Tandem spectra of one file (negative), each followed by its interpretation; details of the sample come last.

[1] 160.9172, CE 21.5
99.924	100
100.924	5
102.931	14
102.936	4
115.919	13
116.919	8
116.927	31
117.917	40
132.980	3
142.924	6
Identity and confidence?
Reads as inorganic or metal-containing ion. The spectrum may be mixed. Retention 0.4 min.

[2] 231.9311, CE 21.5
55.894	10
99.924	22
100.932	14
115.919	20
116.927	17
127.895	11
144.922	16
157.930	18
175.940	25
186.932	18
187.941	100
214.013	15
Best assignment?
Reads as inorganic or metal-containing ion. Retention 0.4 min.

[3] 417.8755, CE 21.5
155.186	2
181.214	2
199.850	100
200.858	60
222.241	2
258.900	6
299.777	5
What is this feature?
Reads as inorganic or metal-containing ion. Retention 0.4 min.

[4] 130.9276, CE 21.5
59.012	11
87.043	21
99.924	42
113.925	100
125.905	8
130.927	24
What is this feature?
Reads as inorganic or metal-containing ion. Retention 0.4 min.

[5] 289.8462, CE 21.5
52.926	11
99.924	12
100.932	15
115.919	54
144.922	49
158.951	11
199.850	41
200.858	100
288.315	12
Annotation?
Reads as inorganic or metal-containing ion. Retention 0.4 min.

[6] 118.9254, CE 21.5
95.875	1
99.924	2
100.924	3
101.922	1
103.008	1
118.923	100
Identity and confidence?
Reads as inorganic or metal-containing ion. Retention 0.4 min.

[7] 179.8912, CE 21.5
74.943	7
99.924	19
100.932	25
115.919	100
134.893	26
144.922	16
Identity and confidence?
Reads as inorganic or metal-containing ion. Retention 0.4 min.

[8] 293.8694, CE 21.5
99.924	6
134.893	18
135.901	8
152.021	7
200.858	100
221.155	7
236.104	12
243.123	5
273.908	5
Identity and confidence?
Reads as inorganic or metal-containing ion. Retention 0.4 min.

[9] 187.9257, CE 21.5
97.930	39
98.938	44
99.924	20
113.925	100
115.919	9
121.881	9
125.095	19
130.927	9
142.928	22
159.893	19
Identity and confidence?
Reads as inorganic or metal-containing ion. Retention 0.4 min.

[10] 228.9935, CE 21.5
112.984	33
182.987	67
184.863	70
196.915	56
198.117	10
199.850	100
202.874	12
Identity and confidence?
Reads as inorganic or metal-containing ion. The spectrum may be mixed. Retention 0.4 min.

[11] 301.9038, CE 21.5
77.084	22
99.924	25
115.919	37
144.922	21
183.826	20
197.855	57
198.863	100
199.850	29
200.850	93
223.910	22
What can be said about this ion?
Reads as inorganic or metal-containing ion. Retention 0.4 min.

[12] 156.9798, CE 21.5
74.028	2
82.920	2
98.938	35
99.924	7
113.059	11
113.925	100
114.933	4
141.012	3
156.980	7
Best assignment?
Reads as inorganic or metal-containing ion. Retention 0.5 min.

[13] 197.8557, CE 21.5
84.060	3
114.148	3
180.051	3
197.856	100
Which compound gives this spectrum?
Reads as inorganic or metal-containing ion. This scan alone may not settle the call. Retention 0.5 min.

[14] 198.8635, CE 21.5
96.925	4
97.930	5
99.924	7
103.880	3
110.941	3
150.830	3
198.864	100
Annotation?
Reads as inorganic or metal-containing ion. Retention 0.5 min.

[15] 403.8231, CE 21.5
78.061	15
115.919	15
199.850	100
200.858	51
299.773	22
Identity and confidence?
Reads as inorganic or metal-containing ion. This scan alone may not settle the call. Retention 0.5 min.

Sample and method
Species: Solanum lycopersicum
Mass spectrometer: Thermo Q Exactive Plus Orbitrap
Material: roots
Treatment: control (no waterlogging)
Extract: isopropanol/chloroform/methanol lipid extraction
Method: C30 reversed phase, negative mode
Strain: Moneymaker
Sample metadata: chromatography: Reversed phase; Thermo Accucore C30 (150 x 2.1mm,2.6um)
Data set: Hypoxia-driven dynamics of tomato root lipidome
